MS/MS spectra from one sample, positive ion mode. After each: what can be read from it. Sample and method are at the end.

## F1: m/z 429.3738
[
57.0704	76 (C4H9+)
71.0860	104 (C5H11+)
81.0701	98 (C6H9+)
95.0857	91 (C7H11+)
149.0969	82 (C10H13O+)
163.1118	155 (C11H15O+)
164.0834	227 (C10H12O2+•)
165.0914	1000 (C10H13O2+)
166.0947	97
205.1223	97 (C13H17O2+)
]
Best ion formula, uncertain: C29H49O2+. (p = 0.86). It comes off at 7.6 min.

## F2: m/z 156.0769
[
69.0451	232 (C3H5N2+ (loss of C3H5NO2))
72.0811	50 (C4H10N+ (loss of C2N2O2))
87.0554	51 (C3H7N2O+ (loss of C3H3NO))
97.0762	49 (C5H9N2+ (loss of CHNO2))
98.0476	146
110.0715	1000 (C5H8N3+ histidine immonium)
111.0747	48
114.1028	91
138.0664	47 (C6H8N3O+ (loss of H2O))
139.0742	100
]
[M+H]+ of C6H9N3O2, probably histidine, NC(Cc1c[nH]cn1)C(=O)O. (p = 0.78). It comes off at 7.4 min.
Ranked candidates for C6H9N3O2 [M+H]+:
  histidine, NC(Cc1c[nH]cn1)C(=O)O, p=78%
  not listed, p=22%

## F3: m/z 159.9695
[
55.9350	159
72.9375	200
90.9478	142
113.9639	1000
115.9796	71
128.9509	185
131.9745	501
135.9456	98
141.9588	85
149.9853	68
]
Reads as inorganic or metal-containing ion. (p = 0.80). It comes off at 8.5 min.

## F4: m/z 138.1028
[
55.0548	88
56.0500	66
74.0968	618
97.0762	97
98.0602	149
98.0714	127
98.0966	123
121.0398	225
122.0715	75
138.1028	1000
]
Ion formula C7H12N3+; adduct and structure open. This scan alone may not settle the call. It comes off at 8.1 min.

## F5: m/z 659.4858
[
57.0340	113 (C3H5O+)
57.0705	138 (C4H9+)
59.0497	620 (C3H7O+)
73.0288	115 (C3H5O2+)
81.0702	110 (C6H9+)
87.0442	155 (C4H7O2+)
89.0599	1000
95.0855	146 (C7H11+)
103.0756	121 (C5H11O2+)
133.0861	313
]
Best ion formula, uncertain: C38H68NaO7+. Another ion of the same compound would help confirm this. (p = 0.63). It comes off at 7.2 min.

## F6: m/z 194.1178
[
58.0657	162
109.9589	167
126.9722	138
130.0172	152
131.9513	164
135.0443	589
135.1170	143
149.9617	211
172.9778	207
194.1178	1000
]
Ion C11H16NO2+, likely [M+H]+ of C11H15NO2; structure open. It comes off at 8.4 min.

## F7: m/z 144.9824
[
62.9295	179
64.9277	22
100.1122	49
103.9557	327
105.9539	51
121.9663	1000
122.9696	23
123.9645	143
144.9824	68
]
Reads as inorganic or metal-containing ion. (p = 0.80). It comes off at 8.2 min.

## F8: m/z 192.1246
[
109.0762	490 (C6H9N2+ (loss of C3H5N3))
110.0714	617 (C5H8N3+ (loss of C4H6N2))
112.0871	441 (C5H10N3+ (loss of C4H4N2))
135.1171	777
136.0872	347 (C7H10N3+ (loss of C2H4N2))
149.0824	331 (C7H9N4+ (loss of C2H5N))
150.1028	436 (C8H12N3+ (loss of CH2N2))
151.0981	651 (C7H11N4+ (loss of C2H3N))
175.0979	324 (C9H11N4+ (loss of NH3))
192.1246	1000 (precursor)
]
Ion formula C9H14N5+; adduct and structure open. (p = 1.00). It comes off at 7.3 min.

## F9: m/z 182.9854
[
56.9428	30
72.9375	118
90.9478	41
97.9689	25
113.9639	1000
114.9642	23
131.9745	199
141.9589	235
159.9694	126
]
Reads as inorganic or metal-containing ion. (p = 0.80). It comes off at 8.5 min.

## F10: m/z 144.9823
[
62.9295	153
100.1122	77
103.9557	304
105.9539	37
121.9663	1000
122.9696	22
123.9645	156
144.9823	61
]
Reads as inorganic or metal-containing ion. (p = 0.80). It comes off at 7.2 min.

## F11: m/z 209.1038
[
110.0715	101 (C5H8N3+ (loss of C4H5NO2))
111.0555	125 (C5H7N2O+ (loss of C4H6N2O))
122.0715	106 (C6H8N3+ (loss of C3H5NO2))
124.0870	114 (C6H10N3+ (loss of C3H3NO2))
138.1027	101 (C7H12N3+ (loss of C2HNO2))
150.0665	263 (C7H8N3O+ (loss of C2H5NO))
163.0981	248 (C8H11N4+ (loss of CH2O2))
164.0821	152 (C8H10N3O+ (loss of CH3NO))
165.1137	110 (C8H13N4+ (loss of CO2))
168.0770	1000 (C7H10N3O2+ (loss of C2H3N))
]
Best ion formula, uncertain: C9H13N4O2+. (p = 0.88). It comes off at 7.4 min.

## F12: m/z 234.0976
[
73.0288	1000 (C3H5O2+)
90.9767	47
111.0445	49 (C6H7O2+)
114.9245	49
127.1151	39
151.0327	54
188.0919	482 (C8H14NO4+ (loss of CH2O2))
189.0947	70
217.1071	80
234.0972	205 (precursor)
]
Ion C9H16NO6+, likely [M+H]+ of C9H15NO6; structure open. This scan alone may not settle the call. (p = 0.81). It comes off at 8.3 min.
Ranked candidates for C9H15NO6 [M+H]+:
  2-[bis(2-formyloxyethyl)amino]ethyl formate, O=COCCN(CCOC=O)CCOC=O, p=41%
  3-[bis(2-formyloxyethyl)amino]propanoic acid, O=COCCN(CCOC=O)CCC(=O)O, p=4%
  not listed, p=55%

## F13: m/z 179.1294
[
95.0605	251 (C5H7N2+ (loss of C4H8N2))
97.0398	84
110.0715	99 (C5H8N3+ (loss of C4H7N))
122.0714	70 (C6H8N3+ (loss of C3H7N))
136.0872	97 (C7H10N3+ (loss of C2H5N))
137.0825	1000 (C6H9N4+ (loss of C3H6))
138.0858	80
138.1028	89 (C7H12N3+ (loss of C2H3N))
161.0824	107
179.1294	110 (precursor)
]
Ion C9H15N4+, likely [M+H]+ of C9H14N4; structure open. (p = 0.71). It comes off at 7.7 min.

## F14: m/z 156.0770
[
69.0451	212 (C3H5N2+ (loss of C3H5NO2))
87.0555	44 (C3H7N2O+ (loss of C3H3NO))
97.0762	52 (C5H9N2+ (loss of CHNO2))
98.0476	281
110.0714	1000 (C5H8N3+ histidine immonium)
111.0748	55
114.1027	62
138.0664	79 (C6H8N3O+ (loss of H2O))
138.1028	42
139.0742	203 (C6H9N3O+•)
]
[M+H]+ of C6H9N3O2, probably histidine, NC(Cc1c[nH]cn1)C(=O)O. (p = 0.78). It comes off at 7.8 min.
Ranked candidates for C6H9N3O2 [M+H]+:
  histidine, NC(Cc1c[nH]cn1)C(=O)O, p=78%
  not listed, p=22%

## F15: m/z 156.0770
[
69.0451	249 (C3H5N2+ (loss of C3H5NO2))
87.0555	70 (C3H7N2O+ (loss of C3H3NO))
97.0762	54 (C5H9N2+ (loss of CHNO2))
98.0476	222
110.0715	1000 (C5H8N3+ histidine immonium)
111.0748	60
114.1028	59
138.0663	63 (C6H8N3O+ (loss of H2O))
138.1027	45
139.0742	182 (C6H9N3O+•)
]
[M+H]+ of C6H9N3O2, probably histidine, NC(Cc1c[nH]cn1)C(=O)O. (p = 0.78). It comes off at 7.6 min.
Ranked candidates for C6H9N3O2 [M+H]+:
  histidine, NC(Cc1c[nH]cn1)C(=O)O, p=78%
  not listed, p=22%

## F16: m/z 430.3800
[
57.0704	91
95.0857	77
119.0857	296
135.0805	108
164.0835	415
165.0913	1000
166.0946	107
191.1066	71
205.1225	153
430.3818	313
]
By mass alone: 165.0913 C10H13O2+, 135.0805 C9H11O+, 119.0857 C9H11+, 95.0857 C7H11+, 57.0704 C4H9+. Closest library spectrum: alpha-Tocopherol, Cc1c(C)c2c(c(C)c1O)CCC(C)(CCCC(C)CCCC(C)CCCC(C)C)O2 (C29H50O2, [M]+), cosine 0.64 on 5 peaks; too weak to name it. It comes off at 7.4 min.

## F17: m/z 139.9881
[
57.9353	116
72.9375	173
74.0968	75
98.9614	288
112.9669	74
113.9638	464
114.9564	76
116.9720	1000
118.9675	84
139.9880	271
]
Reads as inorganic or metal-containing ion. (p = 0.80). It comes off at 8.2 min.

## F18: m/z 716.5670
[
57.0704	149 (C4H9+)
59.0497	807 (C3H7O+)
81.0701	165 (C6H9+)
89.0598	655
95.0857	163 (C7H11+)
133.0862	144
264.2689	1000 (C18H34N+)
265.2728	243
299.2584	508 (C18H35O3+)
313.2730	145
]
Ion C40H78NO9+, likely [M+H]+ of C40H77NO9; structure open. Class: Sphingolipids. (p = 0.95). It comes off at 7.9 min.

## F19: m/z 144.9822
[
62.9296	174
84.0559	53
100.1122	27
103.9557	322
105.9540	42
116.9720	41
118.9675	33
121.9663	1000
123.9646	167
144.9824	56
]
Reads as inorganic or metal-containing ion. (p = 0.80). It comes off at 7.8 min.

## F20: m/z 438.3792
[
71.0858	82 (C5H11+)
81.0701	72 (C6H9+)
89.0599	1000
95.0856	89 (C7H11+)
109.1012	97 (C8H13+)
133.0861	703
177.1121	66
195.1230	65 (C8H19O5+)
239.1491	802 (C10H23O6+)
240.1525	112
]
Ion C23H52NO6+, likely [M+NH4]+ of C23H48O6; structure open. (p = 0.87). It comes off at 7.3 min.
Ranked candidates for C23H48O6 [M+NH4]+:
  2-[2-[2-[2-(2-tridecoxyethoxy)ethoxy]ethoxy]ethoxy]ethanol, CCCCCCCCCCCCCOCCOCCOCCOCCOCCO, p=13%
  CCCCCCCCCCCC(C)OCCOCCOCCOCCOCCO (in silico), p=8%
  CCCCCCCC(CCCCC)OCCOCCOCCOCCOCCO, p=3%
  not listed, p=76%

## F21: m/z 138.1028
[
56.0501	547 (C3H6N+ (loss of C4H6N2))
58.0293	213
81.0450	196 (C4H5N2+ (loss of C3H7N))
96.0557	242 (C4H6N3+ (loss of C3H6))
97.0762	273 (C5H9N2+ (loss of C2H3N))
98.0476	281
98.0714	1000 (C4H8N3+ (loss of C3H4))
116.9721	178
122.0714	444 (C6H8N3+ (loss of CH4))
138.1028	840 (precursor)
]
Ion C7H12N3+, likely [M+H]+ of C7H11N3; structure open. (p = 0.81). It comes off at 7.6 min.

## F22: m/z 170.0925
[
56.0501	182 (C3H6N+)
59.0609	534 (C2H7N2+)
83.0606	376 (C4H7N2+ (loss of C3H5NO2))
85.0762	265 (C4H9N2+ (loss of C3H3NO2))
98.0476	367
98.0714	247 (C4H8N3+ (loss of C3H4O2))
100.1122	396
111.0918	421 (C6H11N2+ (loss of CHNO2))
124.0871	1000 (C6H10N3+ (loss of CH2O2))
139.0742	197 (C6H9N3O+•)
]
Ion C7H12N3O2+, likely [M+H]+ of C7H11N3O2; structure open. (p = 0.79). It comes off at 7.5 min.

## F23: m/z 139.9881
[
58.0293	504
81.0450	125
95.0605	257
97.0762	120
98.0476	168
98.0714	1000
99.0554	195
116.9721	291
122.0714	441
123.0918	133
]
No confident match or formula. It comes off at 7.8 min.

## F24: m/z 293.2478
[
67.0547	563 (C5H7+)
81.0701	993 (C6H9+)
90.9768	922
93.0700	197 (C7H9+)
95.0856	1000 (C7H11+)
109.1014	485 (C8H13+)
123.1169	230 (C9H15+)
157.0497	198
158.9642	478
184.8896	269
]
Tentatively the lipid FA 18:3 methyl ester (C19H32O2, [M+H]+). (p = 0.55). It comes off at 7.1 min.

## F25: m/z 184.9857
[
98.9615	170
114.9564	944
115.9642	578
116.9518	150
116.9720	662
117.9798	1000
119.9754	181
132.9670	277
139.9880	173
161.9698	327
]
Reads as inorganic or metal-containing ion. This scan alone may not settle the call. (p = 0.78). It comes off at 7.9 min.

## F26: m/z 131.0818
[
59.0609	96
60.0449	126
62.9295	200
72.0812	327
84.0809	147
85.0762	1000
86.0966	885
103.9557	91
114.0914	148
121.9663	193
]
Ion C5H11N2O2+, likely [M+H]+ of C5H10N2O2; structure open. It comes off at 7.1 min.

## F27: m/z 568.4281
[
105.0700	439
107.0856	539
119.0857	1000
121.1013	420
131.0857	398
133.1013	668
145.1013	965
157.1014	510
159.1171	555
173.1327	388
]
Best ion formula, uncertain: C36H59NO2P+. Another ion of the same compound would help confirm this. It comes off at 7.3 min.

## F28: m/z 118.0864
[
55.0548	160 (C4H7+ (loss of CH5NO2))
56.0501	105 (C3H6N+ (loss of C2H6O2))
58.0657	88 (C3H8N+ (loss of C2H4O2))
59.0609	623
72.0812	240 (C4H10N+ (loss of CH2O2))
75.0556	108
87.0555	142
100.0758	120 (C5H10NO+ (loss of H2O))
101.0599	314 (C5H9O2+ (loss of NH3))
118.0864	1000 (precursor)
]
Ion formula C5H12NO2+; adduct and structure open. (p = 1.00). It comes off at 7.5 min.

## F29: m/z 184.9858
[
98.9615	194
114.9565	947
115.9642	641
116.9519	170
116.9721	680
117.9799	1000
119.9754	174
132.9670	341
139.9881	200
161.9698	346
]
Reads as inorganic or metal-containing ion. (p = 0.80). It comes off at 7.5 min.

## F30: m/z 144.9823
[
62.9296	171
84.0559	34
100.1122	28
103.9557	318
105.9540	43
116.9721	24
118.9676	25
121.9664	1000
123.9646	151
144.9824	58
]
Reads as inorganic or metal-containing ion. (p = 0.80). It comes off at 7.6 min.

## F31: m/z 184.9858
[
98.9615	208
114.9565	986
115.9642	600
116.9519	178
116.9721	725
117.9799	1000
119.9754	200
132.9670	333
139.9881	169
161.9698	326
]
Reads as inorganic or metal-containing ion. (p = 0.80). It comes off at 7.7 min.

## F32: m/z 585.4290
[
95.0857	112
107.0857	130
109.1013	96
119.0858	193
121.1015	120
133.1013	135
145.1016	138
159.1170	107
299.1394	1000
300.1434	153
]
By mass alone: 159.1170 C12H15+, 145.1016 C11H13+, 119.0858 C9H11+, 109.1013 C8H13+, 107.0857 C8H11+, 95.0857 C7H11+. It comes off at 7.3 min.

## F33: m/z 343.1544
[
105.0337	631 (C7H5O+)
106.0370	45
163.0756	1000 (C10H11O2+)
164.0790	106
]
Tentatively Di(propylene glycol) dibenzoate, CC(COCC(C)OC(=O)c1ccccc1)OC(=O)c1ccccc1 (C20H22O5, [M+H]+). (p = 0.61). It comes off at 8.4 min.
Ranked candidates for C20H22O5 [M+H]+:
  Di(propylene glycol) dibenzoate, CC(COCC(C)OC(=O)c1ccccc1)OC(=O)c1ccccc1, p=61%
  2-(2-benzoyloxypropoxy)propyl benzoate, CC(COC(=O)c1ccccc1)OCC(C)OC(=O)c1ccccc1, p=11%
  3-(3-benzoyloxypropoxy)propyl benzoate, O=C(OCCCOCCCOC(=O)c1ccccc1)c1ccccc1, p=10%
  2-(1-benzoyloxypropan-2-yloxy)propyl benzoate, CC(COC(=O)c1ccccc1)OC(C)COC(=O)c1ccccc1, p=9%
  not listed, p=9%

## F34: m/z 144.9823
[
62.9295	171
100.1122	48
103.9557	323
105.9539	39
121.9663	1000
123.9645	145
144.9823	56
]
Reads as inorganic or metal-containing ion. (p = 0.80). It comes off at 7.4 min.

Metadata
Organism: Mus musculus
Acquired on: Q Exactive
Study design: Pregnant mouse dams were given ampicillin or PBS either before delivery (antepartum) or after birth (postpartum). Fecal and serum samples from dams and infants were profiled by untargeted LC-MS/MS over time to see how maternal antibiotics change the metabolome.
Method: C18 positive mode DDA Q Exactive
Material: feces
Study: Maternal Infant Mouse Antibiotics
MassIVE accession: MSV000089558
